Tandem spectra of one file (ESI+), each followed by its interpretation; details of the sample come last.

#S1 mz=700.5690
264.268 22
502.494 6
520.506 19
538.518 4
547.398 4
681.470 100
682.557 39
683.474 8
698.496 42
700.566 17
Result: The ion is C40H78NO8+. Some main peaks are unassigned, so the spectrum may be mixed. RT = 6.2 min

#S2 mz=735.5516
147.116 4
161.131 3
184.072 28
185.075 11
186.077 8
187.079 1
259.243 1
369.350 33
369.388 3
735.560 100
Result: Fragments with one fitting formula: 161.131 C12H17+, 147.116 C11H15+. RT = 6.3 min

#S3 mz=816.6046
184.073 39 C5H15NO4P+
502.325 2
601.516 4
633.518 2
742.570 100 C42H81NO7P+ (loss of C3H6O2)
757.509 8
758.565 20 C42H81NO8P+ (loss of C3H6O)
Result: Ion formula probably C45H87NO9P+. A better scan would help confirm this. RT = 6.8 min

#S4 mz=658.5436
203.178 5 C15H23+
269.225 8 C20H29+
285.220 2
287.235 13 C20H31O+
337.272 100 C21H37O3+
339.288 10 C21H39O3+
361.272 16 C23H37O3+
623.501 34 C41H67O4+ (loss of H2O + NH3)
641.510 44 C41H69O5+ (loss of NH3)
658.537 93 precursor
Result: Ion formula probably C41H72NO5+. RT = 7.3 min

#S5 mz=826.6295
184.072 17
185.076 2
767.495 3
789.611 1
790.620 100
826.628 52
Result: Ion formula probably C47H89NO8P+. RT = 7.6 min

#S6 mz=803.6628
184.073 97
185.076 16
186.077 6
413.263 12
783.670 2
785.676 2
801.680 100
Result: Ion formula probably C45H92N2O7P+. RT = 8.3 min

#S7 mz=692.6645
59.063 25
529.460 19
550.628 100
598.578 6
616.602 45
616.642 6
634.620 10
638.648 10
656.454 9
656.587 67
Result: Likely inorganic or metal-containing ion. RT = 8.4 min

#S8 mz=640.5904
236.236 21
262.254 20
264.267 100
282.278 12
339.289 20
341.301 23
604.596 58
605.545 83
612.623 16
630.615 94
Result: Ion formula probably C39H78NO5+. A better scan would help confirm this. RT = 8.6 min

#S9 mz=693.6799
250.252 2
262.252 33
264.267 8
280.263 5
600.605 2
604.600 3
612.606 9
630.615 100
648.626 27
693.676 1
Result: Likely inorganic or metal-containing ion. RT = 8.7 min

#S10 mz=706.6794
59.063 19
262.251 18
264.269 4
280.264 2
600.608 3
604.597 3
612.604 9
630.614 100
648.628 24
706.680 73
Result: Tentative formulas, best first: C44H88N3O3+ (score 0.48, explains 74%). RT = 8.7 min

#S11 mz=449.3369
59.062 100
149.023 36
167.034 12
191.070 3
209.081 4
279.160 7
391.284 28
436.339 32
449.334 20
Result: Ion formula probably C29H46NaO2+. Possibly formed in the source. Some main peaks are unassigned, so the spectrum may be mixed. RT = 8.9 min

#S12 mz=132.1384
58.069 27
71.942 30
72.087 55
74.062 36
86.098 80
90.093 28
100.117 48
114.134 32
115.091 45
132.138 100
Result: Ion formula probably C7H18NO+. This spectrum alone may not be enough to confirm it. Some main peaks are unassigned, so the spectrum may be mixed. RT = 8.9 min

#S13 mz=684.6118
360.351 21
369.349 7 C27H45+
411.342 1
439.379 2
467.405 3
640.625 100 C40H82NO4+ (loss of CO2)
646.646 3
671.574 6
675.657 12
684.609 7 precursor
Result: The ion is C41H82NO6+. Likely class: Glycerolipids. A better scan would help confirm this. RT = 9.2 min

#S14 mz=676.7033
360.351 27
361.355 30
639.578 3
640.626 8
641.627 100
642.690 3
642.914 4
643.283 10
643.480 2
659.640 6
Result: Likely inorganic or metal-containing ion. RT = 9.3 min

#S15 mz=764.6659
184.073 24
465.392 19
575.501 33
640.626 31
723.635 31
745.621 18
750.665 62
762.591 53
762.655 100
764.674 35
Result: Ion formula probably C47H88NO6+. The selected precursor is its M+2 isotope peak. RT = 9.4 min

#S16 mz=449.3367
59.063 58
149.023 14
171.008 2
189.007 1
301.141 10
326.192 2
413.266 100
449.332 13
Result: Ion formula probably C24H50O5P+. Possibly formed in the source. Some main peaks are unassigned, so the spectrum may be mixed. RT = 9.6 min

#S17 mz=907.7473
545.452 9
569.454 9
577.516 6
591.495 17 C37H67O5+
617.507 9
810.596 7
840.704 34 C53H94NO6+ (loss of C4H5N)
845.659 58
890.721 100 C57H96NO6+ (loss of NH3)
907.741 64 precursor
Result: Ion formula probably C57H99N2O6+. Another ion of the same compound would help confirm this. RT = 9.7 min

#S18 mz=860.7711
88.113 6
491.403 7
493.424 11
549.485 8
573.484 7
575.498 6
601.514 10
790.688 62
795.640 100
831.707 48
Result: Ion formula probably C54H102NO6+. Some main peaks are unassigned, so the spectrum may be mixed. RT = 9.7 min

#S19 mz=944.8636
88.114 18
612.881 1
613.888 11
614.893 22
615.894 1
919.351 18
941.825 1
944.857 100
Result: The ion is C60H114NO6+. A better scan would help confirm this. RT = 10.5 min

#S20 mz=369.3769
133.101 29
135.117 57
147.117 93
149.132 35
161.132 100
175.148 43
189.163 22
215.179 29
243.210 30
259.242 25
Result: Fragments with one fitting formula: 161.132 C12H17+, 149.132 C11H17+, 147.117 C11H15+, 135.117 C10H15+, 133.101 C10H13+. RT = 11.1 min

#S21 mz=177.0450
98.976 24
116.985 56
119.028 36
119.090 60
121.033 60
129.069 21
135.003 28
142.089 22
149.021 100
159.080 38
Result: Fragments with one fitting formula: 129.069 C10H9+. RT = 11.6 min

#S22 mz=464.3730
74.097 80 C4H12N+
88.113 7
149.023 15 C8H5O3+
167.031 1
171.139 14
447.119 4
447.344 11 C28H47O4+ (loss of NH3)
464.369 100 precursor
Result: Ion formula probably C28H50NO4+. RT = 17.7 min

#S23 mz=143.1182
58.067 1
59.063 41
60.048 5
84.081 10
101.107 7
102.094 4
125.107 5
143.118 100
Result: Ion C7H15N2O+, likely [M+H]+ of C7H14N2O; structure open. RT = 17.9 min

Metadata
Organism or sample type: Homo sapiens
Study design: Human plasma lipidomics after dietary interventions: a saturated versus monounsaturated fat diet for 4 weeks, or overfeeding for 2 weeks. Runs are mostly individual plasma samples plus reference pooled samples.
Sample: material: plasma
Dataset: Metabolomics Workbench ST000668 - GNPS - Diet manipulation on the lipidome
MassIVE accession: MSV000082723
